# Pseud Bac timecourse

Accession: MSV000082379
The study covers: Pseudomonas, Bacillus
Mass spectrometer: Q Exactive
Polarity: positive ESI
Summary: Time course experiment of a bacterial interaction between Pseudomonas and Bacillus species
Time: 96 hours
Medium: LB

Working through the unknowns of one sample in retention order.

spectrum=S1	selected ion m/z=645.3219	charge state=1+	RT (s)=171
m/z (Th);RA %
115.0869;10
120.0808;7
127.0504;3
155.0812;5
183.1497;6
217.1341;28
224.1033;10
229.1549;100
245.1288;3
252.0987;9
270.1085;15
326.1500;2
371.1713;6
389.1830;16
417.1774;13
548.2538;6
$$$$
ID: By mass alone: 120.0808 C8H10N+, 115.0869 C5H11N2O+.

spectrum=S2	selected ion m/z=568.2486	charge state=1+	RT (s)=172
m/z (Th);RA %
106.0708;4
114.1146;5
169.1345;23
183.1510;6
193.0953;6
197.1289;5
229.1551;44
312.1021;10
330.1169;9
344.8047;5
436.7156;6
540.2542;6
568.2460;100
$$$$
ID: Neutral losses: CO to 540.2542. By mass alone: 169.1345 C9H17N2O+.

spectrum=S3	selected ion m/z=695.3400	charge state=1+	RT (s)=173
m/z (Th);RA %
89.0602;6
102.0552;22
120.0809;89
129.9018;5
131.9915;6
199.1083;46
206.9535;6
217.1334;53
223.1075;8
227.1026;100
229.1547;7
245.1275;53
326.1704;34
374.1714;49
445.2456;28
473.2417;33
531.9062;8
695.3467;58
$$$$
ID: By mass alone: 120.0809 C8H10N+, 102.0552 C4H8NO2+, 89.0602 C4H9O2+.

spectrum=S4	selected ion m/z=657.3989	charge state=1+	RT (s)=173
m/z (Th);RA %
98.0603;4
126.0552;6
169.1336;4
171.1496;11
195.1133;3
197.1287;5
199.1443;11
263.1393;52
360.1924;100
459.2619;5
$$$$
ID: [M+H]+ of C34H52N6O7; probably CC(C)C(N)C(=O)NC(C(=O)NC(C(=O)N1CCCC1C(=O)N1CCCC1C(=O)NC(Cc1ccccc1)C(=O)O)C(C)C)C(C)C or a near isomer. Class: Polypeptides.
Peak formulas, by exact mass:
  m/z 360.1924 C19H26N3O4+
  m/z 263.1393 C14H19N2O3+
  m/z 199.1443 C10H19N2O2+
  m/z 197.1287 C10H17N2O2+
  m/z 171.1496 C9H19N2O+
  m/z 169.1336 C9H17N2O+
  m/z 126.0552 C6H8NO2+
  m/z 98.0603 C5H8NO+
Structure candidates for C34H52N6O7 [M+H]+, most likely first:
  CC(C)C(N)C(=O)NC(C(=O)NC(C(=O)N1CCCC1C(=O)N1CCCC1C(=O)NC(Cc1ccccc1)C(=O)O)C(C)C)C(C)C, p=0.72
  other, p=0.28

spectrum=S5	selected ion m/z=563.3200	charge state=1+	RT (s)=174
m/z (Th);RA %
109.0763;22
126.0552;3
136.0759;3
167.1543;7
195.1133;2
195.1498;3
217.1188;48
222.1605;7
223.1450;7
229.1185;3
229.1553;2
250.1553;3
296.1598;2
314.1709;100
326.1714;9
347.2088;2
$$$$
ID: By mass alone: 167.1543 C10H19N2+, 109.0763 C6H9N2+.

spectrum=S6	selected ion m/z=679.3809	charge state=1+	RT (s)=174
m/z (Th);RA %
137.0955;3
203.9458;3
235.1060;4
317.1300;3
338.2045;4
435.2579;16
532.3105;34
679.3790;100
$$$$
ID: [M+Na]+ of C34H52N6O7; probably CC(C)C(N)C(=O)NC(C(=O)NC(C(=O)N1CCCC1C(=O)N1CCCC1C(=O)NC(Cc1ccccc1)C(=O)O)C(C)C)C(C)C or a near isomer. Class: Polypeptides.
Peak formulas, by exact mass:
  m/z 679.3790 C34H52N6NaO7+ (precursor)
  m/z 532.3105 C25H43N5NaO6+ loss of C9H9NO
  m/z 235.1060 C10H16N2NaO3+
  m/z 137.0955 C9H13O+
Structure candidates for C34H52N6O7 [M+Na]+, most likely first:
  CC(C)C(N)C(=O)NC(C(=O)NC(C(=O)N1CCCC1C(=O)N1CCCC1C(=O)NC(Cc1ccccc1)C(=O)O)C(C)C)C(C)C, p=0.74
  other, p=0.26

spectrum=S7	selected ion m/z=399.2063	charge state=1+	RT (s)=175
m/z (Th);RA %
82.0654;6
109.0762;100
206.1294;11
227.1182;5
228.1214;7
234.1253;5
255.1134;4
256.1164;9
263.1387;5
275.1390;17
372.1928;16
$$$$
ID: By mass alone: 109.0762 C6H9N2+, 82.0654 C5H8N+. Ranked ion formulas (unconfirmed): C18H31N4O4S+, score 0.21.

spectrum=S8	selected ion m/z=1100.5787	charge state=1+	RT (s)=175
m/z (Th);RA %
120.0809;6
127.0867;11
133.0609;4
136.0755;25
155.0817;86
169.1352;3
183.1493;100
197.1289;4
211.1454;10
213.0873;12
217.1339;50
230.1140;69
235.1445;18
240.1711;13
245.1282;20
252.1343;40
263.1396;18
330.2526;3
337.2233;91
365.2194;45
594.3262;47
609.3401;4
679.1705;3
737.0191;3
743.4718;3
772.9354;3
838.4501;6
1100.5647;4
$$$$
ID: [M+H]+ of C55H77N11O13; a weak lead is CCC(C)C(NC(=O)C1CCCN1C(=O)CNC(=O)C1CCCN1C(=O)C(Cc1ccccc1)NC(=O)C1CCCN1C(=O)C(Cc1ccc(O)cc1)NC(=O)C(N)C(C)C)C(=O)N1CCCC1C(=O)NC(CC(N)=O)C(=O)O or something close to it. Class: Carboxylic acids and derivatives.
Peak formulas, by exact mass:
  m/z 263.1396 C14H19N2O3+
  m/z 252.1343 C12H18N3O3+
  m/z 245.1282 C14H17N2O2+
  m/z 240.1711 C12H22N3O2+
  m/z 235.1445 C13H19N2O2+
  m/z 217.1339 C13H17N2O+
  m/z 213.0873 C9H13N2O4+
  m/z 183.1493 C10H19N2O+
  m/z 155.0817 C7H11N2O2+
  m/z 136.0755 C8H10NO+
  m/z 127.0867 C6H11N2O+
  m/z 120.0809 C8H10N+
Structure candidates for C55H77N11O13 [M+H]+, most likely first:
  CCC(C)C(NC(=O)C1CCCN1C(=O)CNC(=O)C1CCCN1C(=O)C(Cc1ccccc1)NC(=O)C1CCCN1C(=O)C(Cc1ccc(O)cc1)NC(=O)C(N)C(C)C)C(=O)N1CCCC1C(=O)NC(CC(N)=O)C(=O)O, p=0.20
  other, p=0.80
